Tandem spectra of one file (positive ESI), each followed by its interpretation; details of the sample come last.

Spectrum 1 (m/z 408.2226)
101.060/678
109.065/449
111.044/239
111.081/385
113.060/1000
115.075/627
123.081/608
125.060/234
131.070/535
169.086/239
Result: Ion C18H34NO9+, likely [M+NH4]+ of C18H30O9; structure open. (p = 0.76). tR 5.1 min.

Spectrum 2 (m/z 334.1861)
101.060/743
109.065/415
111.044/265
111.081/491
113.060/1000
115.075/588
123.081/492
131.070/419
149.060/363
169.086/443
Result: Ion C15H28NO7+, likely [M+NH4]+ of C15H24O7; structure open. (p = 0.88). tR 5.3 min.

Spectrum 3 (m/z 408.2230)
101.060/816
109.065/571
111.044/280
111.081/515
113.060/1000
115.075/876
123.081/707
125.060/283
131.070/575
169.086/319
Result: Ion C18H34NO9+, likely [M+NH4]+ of C18H30O9; structure open. (p = 0.76). tR 4.9 min.

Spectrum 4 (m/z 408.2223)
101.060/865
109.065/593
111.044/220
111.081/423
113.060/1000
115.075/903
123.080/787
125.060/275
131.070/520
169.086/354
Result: Ion C18H34NO9+, likely [M+NH4]+ of C18H30O9; structure open. (p = 0.76). tR 5.2 min.

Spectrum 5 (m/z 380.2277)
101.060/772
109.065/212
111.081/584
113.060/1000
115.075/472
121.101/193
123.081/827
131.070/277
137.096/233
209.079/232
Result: Ion C17H34NO8+, likely [M+NH4]+ of C17H30O8; structure open. (p = 0.84). tR 5.0 min.

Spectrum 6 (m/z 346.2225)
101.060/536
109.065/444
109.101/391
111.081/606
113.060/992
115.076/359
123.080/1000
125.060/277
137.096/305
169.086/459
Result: Best ion formula, uncertain: C17H32NO6+. This spectrum alone may not be enough to confirm it. (p = 0.69). tR 5.7 min.

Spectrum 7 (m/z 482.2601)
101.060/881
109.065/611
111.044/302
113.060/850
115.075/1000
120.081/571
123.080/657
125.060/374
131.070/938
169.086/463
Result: Best ion formula, uncertain: C21H40NO11+. This spectrum alone may not be enough to confirm it. (p = 0.72). tR 5.0 min.

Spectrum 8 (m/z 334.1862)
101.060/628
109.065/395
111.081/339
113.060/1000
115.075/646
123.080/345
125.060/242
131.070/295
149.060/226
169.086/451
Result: Main product ions: 169.086 C9H13O3+, 123.080 C8H11O+, 115.075 C6H11O2+, 113.060 C6H9O2+, 109.065 C7H9O+, 101.060 C5H9O2+. Ion C15H28NO7+, likely [M+NH4]+ of C15H24O7; structure open. (p = 0.88). tR 5.6 min.

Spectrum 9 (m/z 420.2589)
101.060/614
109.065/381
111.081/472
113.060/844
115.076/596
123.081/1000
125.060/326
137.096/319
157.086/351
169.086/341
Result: Ion C20H38NO8+, likely [M+NH4]+ of C20H34O8; structure open. (p = 0.89). tR 5.8 min.

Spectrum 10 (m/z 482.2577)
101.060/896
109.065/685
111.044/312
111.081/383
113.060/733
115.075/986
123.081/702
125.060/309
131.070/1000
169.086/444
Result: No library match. Tentative formulas, best first: C25H40NO6S+ (score 0.82, explains 100%). Under C25H40NO6S+: fragments: 131.070 C6H11O3+, 123.081 C8H11O+, 115.075 C6H11O2+, 113.060 C6H9O2+, 109.065 C7H9O+, 101.060 C5H9O2+. tR 4.9 min.

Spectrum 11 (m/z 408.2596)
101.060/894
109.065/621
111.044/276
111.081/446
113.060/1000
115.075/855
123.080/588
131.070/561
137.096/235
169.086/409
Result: Ion C19H38NO8+, likely [M+NH4]+ of C19H34O8; structure open. (p = 0.77). tR 4.9 min.

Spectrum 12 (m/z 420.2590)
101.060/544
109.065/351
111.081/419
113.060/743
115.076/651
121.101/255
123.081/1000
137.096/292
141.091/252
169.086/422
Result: Ion C20H38NO8+, likely [M+NH4]+ of C20H34O8; structure open. (p = 0.89). tR 5.9 min.

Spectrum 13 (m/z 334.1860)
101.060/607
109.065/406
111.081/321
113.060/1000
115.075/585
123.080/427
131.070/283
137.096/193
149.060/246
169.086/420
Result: Fragments: 115.075 C6H11O2+, 113.060 C6H9O2+, 101.060 C5H9O2+. Ion C15H28NO7+, likely [M+NH4]+ of C15H24O7; structure open. (p = 0.88). tR 5.2 min.

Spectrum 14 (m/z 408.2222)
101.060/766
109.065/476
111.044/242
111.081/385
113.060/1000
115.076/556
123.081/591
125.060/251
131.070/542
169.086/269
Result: Ion C18H34NO9+, likely [M+NH4]+ of C18H30O9; structure open. (p = 0.76). tR 5.0 min.

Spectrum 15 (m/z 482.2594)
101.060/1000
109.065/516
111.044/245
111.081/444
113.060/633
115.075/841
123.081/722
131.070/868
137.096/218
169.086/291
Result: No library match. Tentative formulas, best first: C21H40NO11+ (score 0.88, explains 97%). If right, neutral C21H36O11, [M+NH4]+. Under C21H40NO11+: fragment formulas: 131.070 C6H11O3+, 115.075 C6H11O2+, 101.060 C5H9O2+. tR 5.2 min.

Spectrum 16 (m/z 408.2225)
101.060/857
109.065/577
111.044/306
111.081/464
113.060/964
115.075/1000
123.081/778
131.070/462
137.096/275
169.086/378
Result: Ion C18H34NO9+, likely [M+NH4]+ of C18H30O9; structure open. (p = 0.76). tR 5.3 min.

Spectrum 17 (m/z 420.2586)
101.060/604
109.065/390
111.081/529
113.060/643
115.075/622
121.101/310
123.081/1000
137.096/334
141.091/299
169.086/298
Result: Main product ions: 123.081 C8H11O+, 113.060 C6H9O2+. Ion C20H38NO8+, likely [M+NH4]+ of C20H34O8; structure open. (p = 0.88). tR 5.7 min.

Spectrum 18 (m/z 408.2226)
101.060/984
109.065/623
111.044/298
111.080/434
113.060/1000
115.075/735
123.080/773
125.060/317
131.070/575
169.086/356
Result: Ion C18H34NO9+, likely [M+NH4]+ of C18H30O9; structure open. (p = 0.76). tR 5.8 min.

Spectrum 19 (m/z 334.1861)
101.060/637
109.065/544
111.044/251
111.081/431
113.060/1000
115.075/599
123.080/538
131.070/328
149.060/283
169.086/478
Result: Ion C15H28NO7+, likely [M+NH4]+ of C15H24O7; structure open. (p = 0.88). tR 5.7 min.

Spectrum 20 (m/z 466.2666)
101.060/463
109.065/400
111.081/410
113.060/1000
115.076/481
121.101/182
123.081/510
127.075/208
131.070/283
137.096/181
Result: Ion C21H40NO10+, likely [M+NH4]+ of C21H36O10; structure open. (p = 0.90). tR 5.7 min.

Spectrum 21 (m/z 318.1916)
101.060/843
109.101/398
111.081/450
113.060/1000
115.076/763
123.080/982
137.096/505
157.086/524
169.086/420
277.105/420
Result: Fragment formulas: 123.080 C8H11O+, 113.060 C6H9O2+. Ion C15H28NO6+, likely [M+NH4]+ of C15H24O6; structure open. (p = 0.88). tR 5.7 min.

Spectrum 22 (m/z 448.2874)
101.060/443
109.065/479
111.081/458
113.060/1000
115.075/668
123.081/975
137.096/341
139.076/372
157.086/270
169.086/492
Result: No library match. Tentative formulas, best first: C26H42NO3S+ (score 0.86, explains 100%). Under C26H42NO3S+: main product ions: 169.086 C9H13O3+, 123.081 C8H11O+, 115.075 C6H11O2+, 113.060 C6H9O2+, 111.081 C7H11O+, 109.065 C7H9O+. tR 5.7 min.

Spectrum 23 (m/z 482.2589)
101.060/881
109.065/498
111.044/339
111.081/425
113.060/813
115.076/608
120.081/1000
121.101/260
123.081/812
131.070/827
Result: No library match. Tentative formulas, best first: C21H40NO11+ (score 0.45, explains 89%); C25H40NO6S+ (score 0.09, explains 96%). By mass alone: 131.070 C6H11O3+, 123.081 C8H11O+, 120.081 C8H10N+, 113.060 C6H9O2+, 101.060 C5H9O2+. Often a marker: 120.081 (phenylalanine immonium); isomers are possible. tR 5.3 min.

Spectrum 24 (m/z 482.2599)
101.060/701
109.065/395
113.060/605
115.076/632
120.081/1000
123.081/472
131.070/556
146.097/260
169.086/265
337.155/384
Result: Best ion formula, uncertain: C21H40NO11+. This spectrum alone may not be enough to confirm it. (p = 0.62). tR 5.1 min.

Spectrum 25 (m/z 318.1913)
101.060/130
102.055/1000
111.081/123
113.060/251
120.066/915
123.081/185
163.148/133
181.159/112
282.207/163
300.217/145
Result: Fragment formulas: 123.081 C8H11O+, 120.066 C4H10NO3+, 113.060 C6H9O2+, 102.055 C4H8NO2+. Ion C15H28NO6+, likely [M+H]+ of C15H27NO6; structure open. Likely class: Carboxylic acids and derivatives. (p = 0.82). tR 5.5 min.
Structure candidates for C15H27NO6 [M+H]+, most likely first: CC(O)C(NC(=O)CCCCCCCCCC(=O)O)C(=O)O (in silico) 0.11 | CCOC(=O)CCCCCCCC(=O)NC(C(=O)O)C(C)O (in silico) 0.07 | other 0.82

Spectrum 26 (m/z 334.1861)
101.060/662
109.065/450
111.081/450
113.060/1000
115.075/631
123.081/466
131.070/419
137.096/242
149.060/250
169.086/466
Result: Ion C15H28NO7+, likely [M+NH4]+ of C15H24O7; structure open. (p = 0.88). tR 5.5 min.

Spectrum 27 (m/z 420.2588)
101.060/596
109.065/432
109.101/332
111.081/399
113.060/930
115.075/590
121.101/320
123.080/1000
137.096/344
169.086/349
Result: Peaks explained: 123.080 C8H11O+, 115.075 C6H11O2+, 113.060 C6H9O2+, 101.060 C5H9O2+. Ion C20H38NO8+, likely [M+NH4]+ of C20H34O8; structure open. (p = 0.89). tR 5.7 min.

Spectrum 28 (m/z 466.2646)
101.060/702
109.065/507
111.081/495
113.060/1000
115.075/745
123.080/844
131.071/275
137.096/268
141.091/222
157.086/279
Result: Ion C21H40NO10+, likely [M+NH4]+ of C21H36O10; structure open. (p = 0.90). tR 5.5 min.

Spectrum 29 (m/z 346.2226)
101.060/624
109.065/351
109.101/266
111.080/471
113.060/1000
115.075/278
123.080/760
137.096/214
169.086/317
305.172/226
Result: Best ion formula, uncertain: C17H32NO6+. This spectrum alone may not be enough to confirm it. (p = 0.74). tR 5.6 min.

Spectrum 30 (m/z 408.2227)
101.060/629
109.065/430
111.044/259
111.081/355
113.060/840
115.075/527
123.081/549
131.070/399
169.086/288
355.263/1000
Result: Ion C18H34NO9+, likely [M+NH4]+ of C18H30O9; structure open. (p = 0.74). tR 5.5 min.

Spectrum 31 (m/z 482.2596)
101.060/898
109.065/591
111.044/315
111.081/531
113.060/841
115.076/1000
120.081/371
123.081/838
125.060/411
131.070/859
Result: Best ion formula, uncertain: C21H40NO11+. This spectrum alone may not be enough to confirm it. (p = 0.67). tR 5.1 min.

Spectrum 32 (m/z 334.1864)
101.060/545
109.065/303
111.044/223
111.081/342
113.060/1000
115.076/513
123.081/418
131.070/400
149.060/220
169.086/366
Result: Peaks explained: 169.086 C9H13O3+, 131.070 C6H11O3+, 123.081 C8H11O+, 115.076 C6H11O2+, 113.060 C6H9O2+, 101.060 C5H9O2+. Ion C15H28NO7+, likely [M+NH4]+ of C15H24O7; structure open. (p = 0.88). tR 5.1 min.

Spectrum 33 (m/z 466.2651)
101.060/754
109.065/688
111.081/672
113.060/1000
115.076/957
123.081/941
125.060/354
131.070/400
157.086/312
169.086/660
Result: Fragments: 123.081 C8H11O+, 115.076 C6H11O2+, 113.060 C6H9O2+, 111.081 C7H11O+, 109.065 C7H9O+, 101.060 C5H9O2+. Ion C21H40NO10+, likely [M+NH4]+ of C21H36O10; structure open. (p = 0.90). tR 4.9 min.

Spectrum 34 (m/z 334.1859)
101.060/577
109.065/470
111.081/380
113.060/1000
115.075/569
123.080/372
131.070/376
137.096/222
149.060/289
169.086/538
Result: Ion C15H28NO7+, likely [M+NH4]+ of C15H24O7; structure open. (p = 0.88). tR 5.0 min.

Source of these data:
Species: Paraburkholderia sp. GV073
Mass spectrometer: Q Exactive
Material: culture supernatant
Method: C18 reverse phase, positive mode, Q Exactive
Extract: methanol-water (1:1)
Medium: R2A
Strain: Paraburkholderia sp. GV073
Study: Populus trees 153 microbial isolates
Tags: Populus tree, Plant-microbiome
